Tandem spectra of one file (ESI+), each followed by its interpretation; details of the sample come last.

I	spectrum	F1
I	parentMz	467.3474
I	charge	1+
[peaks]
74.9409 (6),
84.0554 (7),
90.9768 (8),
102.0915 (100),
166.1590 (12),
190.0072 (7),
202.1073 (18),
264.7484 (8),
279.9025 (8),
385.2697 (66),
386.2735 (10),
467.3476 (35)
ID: Tentative composition C26H47N2O5+. Another ion of the same compound would help confirm this. Estimated probability 0.85. Observed at 1.7 min.
Peak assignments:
102.0915: C5H12NO+
166.1590: C11H20N+
202.1073: C9H16NO4+
385.2697: C20H37N2O5+ loss of C6H10
467.3476: precursor

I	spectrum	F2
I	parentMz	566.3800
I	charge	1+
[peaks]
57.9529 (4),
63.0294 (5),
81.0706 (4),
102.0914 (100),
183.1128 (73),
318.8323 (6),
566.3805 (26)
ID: Ranked ion formulas (unconfirmed): C30H52N3O7+ (score 0.09, explains 76%). Observed at 1.7 min.

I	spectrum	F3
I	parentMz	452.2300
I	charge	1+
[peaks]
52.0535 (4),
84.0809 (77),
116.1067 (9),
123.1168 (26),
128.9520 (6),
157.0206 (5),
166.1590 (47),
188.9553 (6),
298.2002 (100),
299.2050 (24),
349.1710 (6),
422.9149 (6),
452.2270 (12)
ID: Small ions: 166.1590 C11H20N+, 123.1168 C9H15+, 84.0809 C5H10N+. Commonly read as 84.0809 (lysine or pipecolate immonium), though other structures fit. Observed at 2.2 min.

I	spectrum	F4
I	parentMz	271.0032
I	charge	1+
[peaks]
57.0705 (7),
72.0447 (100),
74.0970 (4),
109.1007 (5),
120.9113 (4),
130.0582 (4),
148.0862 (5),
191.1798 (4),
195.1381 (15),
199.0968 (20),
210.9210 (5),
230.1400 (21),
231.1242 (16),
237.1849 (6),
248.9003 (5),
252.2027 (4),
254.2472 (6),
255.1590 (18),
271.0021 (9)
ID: Small ions: 57.0705 C4H9+. Observed at 3.5 min.

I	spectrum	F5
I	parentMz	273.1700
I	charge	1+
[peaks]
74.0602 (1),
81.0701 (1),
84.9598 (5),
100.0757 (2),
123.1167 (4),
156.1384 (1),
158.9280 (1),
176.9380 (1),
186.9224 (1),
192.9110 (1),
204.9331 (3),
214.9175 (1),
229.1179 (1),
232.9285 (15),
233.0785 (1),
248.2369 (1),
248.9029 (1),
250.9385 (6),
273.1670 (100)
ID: Small ions: 123.1167 C9H15+, 81.0701 C6H9+, 74.0602 C3H8NO+. Observed at 2.1 min.

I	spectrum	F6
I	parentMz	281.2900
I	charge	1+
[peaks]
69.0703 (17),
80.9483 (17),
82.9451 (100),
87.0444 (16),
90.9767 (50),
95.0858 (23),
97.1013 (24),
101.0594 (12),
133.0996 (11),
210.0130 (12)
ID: Small ions: 69.0703 C5H9+. Observed at 4.3 min.

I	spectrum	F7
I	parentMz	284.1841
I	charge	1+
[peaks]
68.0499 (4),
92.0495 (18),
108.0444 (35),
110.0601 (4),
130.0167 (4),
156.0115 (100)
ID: The ion is C13H27NNaO4+. Another ion of the same compound would help confirm this. Some main peaks are unassigned, so the spectrum may be mixed. Observed at 2.1 min.

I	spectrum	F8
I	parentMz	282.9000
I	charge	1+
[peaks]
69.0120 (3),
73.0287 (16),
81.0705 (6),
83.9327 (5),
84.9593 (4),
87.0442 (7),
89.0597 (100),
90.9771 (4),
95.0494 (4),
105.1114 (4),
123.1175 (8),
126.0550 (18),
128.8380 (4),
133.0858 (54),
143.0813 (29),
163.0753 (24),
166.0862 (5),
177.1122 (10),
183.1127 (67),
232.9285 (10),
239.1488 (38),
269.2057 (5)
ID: Small ions: 81.0705 C6H9+, 73.0287 C3H5O2+. Observed at 0.5 min.

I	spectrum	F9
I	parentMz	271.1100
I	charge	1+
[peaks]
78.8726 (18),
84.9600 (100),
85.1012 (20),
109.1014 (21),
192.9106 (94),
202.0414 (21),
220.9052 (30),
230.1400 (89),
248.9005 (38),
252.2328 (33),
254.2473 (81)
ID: Small ions: 109.1014 C8H13+, 85.1012 C6H13+. Observed at 2.6 min.

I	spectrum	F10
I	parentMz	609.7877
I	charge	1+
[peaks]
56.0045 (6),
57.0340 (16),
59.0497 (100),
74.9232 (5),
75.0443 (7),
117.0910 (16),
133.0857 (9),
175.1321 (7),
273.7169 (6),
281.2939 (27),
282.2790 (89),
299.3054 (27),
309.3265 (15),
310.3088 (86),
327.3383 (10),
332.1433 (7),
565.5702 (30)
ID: Small ions: 75.0443 C3H7O2+, 59.0497 C3H7O+, 57.0340 C3H5O+. Observed at 6.0 min.

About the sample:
Instrument: Q Exactive
Run type: blank
Method: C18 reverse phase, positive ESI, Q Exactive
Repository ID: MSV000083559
